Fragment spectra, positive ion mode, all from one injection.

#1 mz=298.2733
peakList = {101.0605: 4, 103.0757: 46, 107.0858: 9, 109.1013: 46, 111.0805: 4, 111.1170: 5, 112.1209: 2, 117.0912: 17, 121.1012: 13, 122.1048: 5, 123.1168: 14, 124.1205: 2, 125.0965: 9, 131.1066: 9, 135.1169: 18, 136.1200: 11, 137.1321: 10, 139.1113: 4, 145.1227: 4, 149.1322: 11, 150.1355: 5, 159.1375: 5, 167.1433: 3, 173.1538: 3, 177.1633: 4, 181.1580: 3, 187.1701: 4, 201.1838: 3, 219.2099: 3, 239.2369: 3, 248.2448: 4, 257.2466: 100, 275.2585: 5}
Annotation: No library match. Formula: undetermined. By mass alone: 137.1321 C10H17+, 131.1066 C7H15O2+, 125.0965 C8H13O+, 123.1168 C9H15+, 117.0912 C6H13O2+, 111.1170 C8H15+, 109.1013 C8H13+, 103.0757 C5H11O2+. Retention 6.9 min.

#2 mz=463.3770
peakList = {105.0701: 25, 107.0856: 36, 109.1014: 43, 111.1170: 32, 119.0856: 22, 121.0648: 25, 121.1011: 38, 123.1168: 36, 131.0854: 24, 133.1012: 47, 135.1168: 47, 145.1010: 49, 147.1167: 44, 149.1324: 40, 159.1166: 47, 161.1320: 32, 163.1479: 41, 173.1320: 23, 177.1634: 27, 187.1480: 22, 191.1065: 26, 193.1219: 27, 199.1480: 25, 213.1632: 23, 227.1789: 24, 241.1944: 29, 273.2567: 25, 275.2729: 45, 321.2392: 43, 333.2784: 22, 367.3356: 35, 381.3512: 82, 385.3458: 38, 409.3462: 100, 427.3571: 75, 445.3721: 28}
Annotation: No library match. Formula: undetermined. By mass alone: 173.1320 C13H17+, 163.1479 C12H19+, 161.1320 C12H17+, 159.1166 C12H15+, 149.1324 C11H17+, 147.1167 C11H15+, 145.1010 C11H13+, 135.1168 C10H15+, 133.1012 C10H13+, 131.0854 C10H11+, 123.1168 C9H15+, 121.0648 C8H9O+, 119.0856 C9H11+, 111.1170 C8H15+, 109.1014 C8H13+, 107.0856 C8H11+, 105.0701 C8H9+. Retention 6.9 min.

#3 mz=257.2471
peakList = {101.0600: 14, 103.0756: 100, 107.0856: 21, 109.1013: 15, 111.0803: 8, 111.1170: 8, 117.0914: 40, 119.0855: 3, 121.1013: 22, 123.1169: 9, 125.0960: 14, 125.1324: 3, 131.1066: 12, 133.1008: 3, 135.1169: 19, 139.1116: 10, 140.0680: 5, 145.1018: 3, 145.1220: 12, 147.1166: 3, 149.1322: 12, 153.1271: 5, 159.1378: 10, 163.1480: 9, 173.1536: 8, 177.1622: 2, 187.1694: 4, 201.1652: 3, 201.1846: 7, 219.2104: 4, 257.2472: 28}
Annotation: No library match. Formula: undetermined. By mass alone: 173.1536 C10H21O2+, 159.1378 C9H19O2+, 145.1220 C8H17O2+, 131.1066 C7H15O2+, 117.0914 C6H13O2+, 111.1170 C8H15+, 103.0756 C5H11O2+, 101.0600 C5H9O2+. Retention 6.9 min.

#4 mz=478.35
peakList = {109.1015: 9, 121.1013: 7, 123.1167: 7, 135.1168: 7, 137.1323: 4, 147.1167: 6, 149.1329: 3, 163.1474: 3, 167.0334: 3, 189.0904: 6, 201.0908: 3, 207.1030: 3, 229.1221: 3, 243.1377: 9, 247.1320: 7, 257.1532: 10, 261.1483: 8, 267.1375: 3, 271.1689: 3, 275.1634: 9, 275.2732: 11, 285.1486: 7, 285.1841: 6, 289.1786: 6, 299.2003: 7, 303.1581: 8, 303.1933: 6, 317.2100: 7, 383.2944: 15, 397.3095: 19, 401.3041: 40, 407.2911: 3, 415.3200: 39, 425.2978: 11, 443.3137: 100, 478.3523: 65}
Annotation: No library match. Formula: undetermined. By mass alone: 147.1167 C11H15+, 135.1168 C10H15+, 123.1167 C9H15+, 109.1015 C8H13+. Retention 7.0 min.

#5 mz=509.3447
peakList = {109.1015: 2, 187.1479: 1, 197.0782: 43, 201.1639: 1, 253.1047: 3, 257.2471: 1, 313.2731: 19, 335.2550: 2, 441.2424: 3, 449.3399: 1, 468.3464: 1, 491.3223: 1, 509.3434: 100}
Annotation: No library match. Formula: undetermined. Retention 6.9 min.

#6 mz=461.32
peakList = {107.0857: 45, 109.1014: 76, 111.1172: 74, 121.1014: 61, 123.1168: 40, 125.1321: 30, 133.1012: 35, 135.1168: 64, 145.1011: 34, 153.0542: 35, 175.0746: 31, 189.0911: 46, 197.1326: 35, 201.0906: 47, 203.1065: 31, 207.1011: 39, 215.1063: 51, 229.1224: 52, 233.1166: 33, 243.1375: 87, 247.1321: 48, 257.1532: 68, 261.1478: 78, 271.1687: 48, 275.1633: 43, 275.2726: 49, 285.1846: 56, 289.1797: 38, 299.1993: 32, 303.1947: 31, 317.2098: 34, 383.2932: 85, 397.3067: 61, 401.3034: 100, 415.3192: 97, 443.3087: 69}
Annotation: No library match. Formula: undetermined. By mass alone: 145.1011 C11H13+, 135.1168 C10H15+, 133.1012 C10H13+, 125.1321 C9H17+, 123.1168 C9H15+, 111.1172 C8H15+, 109.1014 C8H13+, 107.0857 C8H11+. Retention 6.9 min.

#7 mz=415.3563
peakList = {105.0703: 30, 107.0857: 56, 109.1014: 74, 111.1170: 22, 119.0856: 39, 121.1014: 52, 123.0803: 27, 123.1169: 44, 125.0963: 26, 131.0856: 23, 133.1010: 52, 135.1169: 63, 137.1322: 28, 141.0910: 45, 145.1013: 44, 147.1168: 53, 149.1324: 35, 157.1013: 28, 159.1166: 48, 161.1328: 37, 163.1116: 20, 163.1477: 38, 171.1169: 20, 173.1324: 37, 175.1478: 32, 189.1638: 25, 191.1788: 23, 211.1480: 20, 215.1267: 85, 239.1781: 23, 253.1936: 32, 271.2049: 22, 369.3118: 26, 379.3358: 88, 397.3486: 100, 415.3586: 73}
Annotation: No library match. Formula: undetermined. By mass alone: 173.1324 C13H17+, 171.1169 C13H15+, 163.1477 C12H19+, 163.1116 C11H15O+, 161.1328 C12H17+, 159.1166 C12H15+, 157.1013 C12H13+, 149.1324 C11H17+, 147.1168 C11H15+, 145.1013 C11H13+, 141.0910 C8H13O2+, 137.1322 C10H17+, 135.1169 C10H15+, 133.1010 C10H13+, 131.0856 C10H11+, 125.0963 C8H13O+, 123.1169 C9H15+, 123.0803 C8H11O+, 119.0856 C9H11+, 111.1170 C8H15+, 109.1014 C8H13+, 107.0857 C8H11+, 105.0703 C8H9+. Retention 6.9 min.

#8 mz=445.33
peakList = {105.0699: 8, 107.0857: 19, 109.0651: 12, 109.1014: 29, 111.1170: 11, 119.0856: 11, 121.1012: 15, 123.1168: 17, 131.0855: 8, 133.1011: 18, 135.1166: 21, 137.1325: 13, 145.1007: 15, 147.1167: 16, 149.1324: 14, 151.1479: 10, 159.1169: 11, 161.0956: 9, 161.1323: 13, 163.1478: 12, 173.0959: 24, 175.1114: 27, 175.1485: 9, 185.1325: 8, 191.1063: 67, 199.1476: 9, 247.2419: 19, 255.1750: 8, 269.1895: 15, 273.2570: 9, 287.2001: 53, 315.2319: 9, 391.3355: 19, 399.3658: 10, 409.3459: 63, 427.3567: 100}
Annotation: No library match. Formula: undetermined. By mass alone: 163.1478 C12H19+, 161.1323 C12H17+, 159.1169 C12H15+, 151.1479 C11H19+, 149.1324 C11H17+, 147.1167 C11H15+, 145.1007 C11H13+, 137.1325 C10H17+, 135.1166 C10H15+, 133.1011 C10H13+, 131.0855 C10H11+, 123.1168 C9H15+, 119.0856 C9H11+, 111.1170 C8H15+, 109.1014 C8H13+, 109.0651 C7H9O+, 107.0857 C8H11+, 105.0699 C8H9+. Retention 7.0 min.

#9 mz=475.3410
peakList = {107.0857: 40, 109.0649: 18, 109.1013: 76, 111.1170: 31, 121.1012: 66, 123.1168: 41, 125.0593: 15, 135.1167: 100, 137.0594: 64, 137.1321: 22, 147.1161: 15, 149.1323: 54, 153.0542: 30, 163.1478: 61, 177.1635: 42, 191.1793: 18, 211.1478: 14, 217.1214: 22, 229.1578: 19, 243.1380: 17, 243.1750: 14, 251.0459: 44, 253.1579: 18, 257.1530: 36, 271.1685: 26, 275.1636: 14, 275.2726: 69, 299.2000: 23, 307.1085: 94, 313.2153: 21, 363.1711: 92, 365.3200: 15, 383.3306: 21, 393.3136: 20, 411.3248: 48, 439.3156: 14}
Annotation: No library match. Formula: undetermined. By mass alone: 163.1478 C12H19+, 149.1323 C11H17+, 147.1161 C11H15+, 137.1321 C10H17+, 135.1167 C10H15+, 123.1168 C9H15+, 111.1170 C8H15+, 109.1013 C8H13+, 109.0649 C7H9O+, 107.0857 C8H11+. Retention 7.0 min.

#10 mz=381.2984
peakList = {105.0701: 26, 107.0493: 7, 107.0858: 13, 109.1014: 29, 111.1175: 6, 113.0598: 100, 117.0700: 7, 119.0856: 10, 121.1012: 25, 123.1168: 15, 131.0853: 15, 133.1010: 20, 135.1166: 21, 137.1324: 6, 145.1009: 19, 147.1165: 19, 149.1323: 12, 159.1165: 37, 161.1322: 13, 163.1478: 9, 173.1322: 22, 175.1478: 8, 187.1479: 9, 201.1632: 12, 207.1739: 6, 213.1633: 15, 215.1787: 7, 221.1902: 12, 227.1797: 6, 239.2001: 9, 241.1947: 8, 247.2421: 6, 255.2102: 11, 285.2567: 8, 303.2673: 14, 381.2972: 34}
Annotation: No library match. Formula: undetermined. By mass alone: 173.1322 C13H17+, 163.1478 C12H19+, 161.1322 C12H17+, 159.1165 C12H15+, 149.1323 C11H17+, 147.1165 C11H15+, 145.1009 C11H13+, 137.1324 C10H17+, 135.1166 C10H15+, 133.1010 C10H13+, 131.0853 C10H11+, 123.1168 C9H15+, 119.0856 C9H11+, 117.0700 C9H9+, 113.0598 C6H9O2+, 111.1175 C8H15+, 109.1014 C8H13+, 107.0858 C8H11+, 107.0493 C7H7O+, 105.0701 C8H9+. Retention 6.9 min.

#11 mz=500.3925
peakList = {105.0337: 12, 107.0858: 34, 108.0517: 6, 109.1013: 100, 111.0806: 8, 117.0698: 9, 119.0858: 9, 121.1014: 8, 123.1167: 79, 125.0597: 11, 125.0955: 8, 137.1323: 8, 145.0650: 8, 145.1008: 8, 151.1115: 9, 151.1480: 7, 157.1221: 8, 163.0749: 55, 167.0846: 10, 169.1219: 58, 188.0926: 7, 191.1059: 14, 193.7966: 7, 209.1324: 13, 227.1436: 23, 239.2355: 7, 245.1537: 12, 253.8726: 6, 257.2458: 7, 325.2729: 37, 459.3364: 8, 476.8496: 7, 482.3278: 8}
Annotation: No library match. Formula: undetermined. By mass alone: 157.1221 C9H17O2+, 151.1480 C11H19+, 151.1115 C10H15O+, 145.1008 C11H13+, 137.1323 C10H17+, 125.0597 C7H9O2+, 123.1167 C9H15+, 119.0858 C9H11+, 117.0698 C9H9+, 111.0806 C7H11O+, 109.1013 C8H13+, 107.0858 C8H11+. Retention 7.0 min.

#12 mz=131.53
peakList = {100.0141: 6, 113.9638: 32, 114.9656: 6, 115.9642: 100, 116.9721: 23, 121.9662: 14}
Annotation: Likely inorganic or metal-containing ion. Confidence 0.80. Retention 7.0 min.

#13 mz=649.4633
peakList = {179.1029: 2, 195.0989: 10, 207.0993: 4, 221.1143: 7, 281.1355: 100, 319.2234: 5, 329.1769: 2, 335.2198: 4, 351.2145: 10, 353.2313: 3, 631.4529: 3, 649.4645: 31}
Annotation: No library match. Formula: undetermined. Retention 6.9 min.

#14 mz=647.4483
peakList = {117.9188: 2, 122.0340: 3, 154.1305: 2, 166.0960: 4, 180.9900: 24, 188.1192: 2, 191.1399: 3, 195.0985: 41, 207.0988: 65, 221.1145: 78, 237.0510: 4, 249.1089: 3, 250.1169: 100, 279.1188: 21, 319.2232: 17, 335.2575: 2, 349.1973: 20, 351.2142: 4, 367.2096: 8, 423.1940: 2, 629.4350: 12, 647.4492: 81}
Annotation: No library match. Formula: undetermined. Retention 7.0 min.

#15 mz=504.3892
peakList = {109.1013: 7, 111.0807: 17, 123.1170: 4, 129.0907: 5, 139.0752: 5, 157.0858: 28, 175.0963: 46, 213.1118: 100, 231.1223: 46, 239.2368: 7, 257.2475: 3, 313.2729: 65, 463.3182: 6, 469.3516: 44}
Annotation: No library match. Formula: undetermined. By mass alone: 157.0858 C8H13O3+, 111.0807 C7H11O+, 109.1013 C8H13+. Retention 7.0 min.

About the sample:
Organisms in the study include: Homo sapiens, Felis catus
Instrument: qExactive
Preparation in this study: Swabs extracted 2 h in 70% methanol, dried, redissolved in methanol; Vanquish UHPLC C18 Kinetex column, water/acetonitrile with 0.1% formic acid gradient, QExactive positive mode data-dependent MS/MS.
Extract: 70% methanol swab extract
Method: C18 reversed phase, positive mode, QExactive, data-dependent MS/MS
Study: Fermentation Festival Samples GNPS
Tags: Fermentation
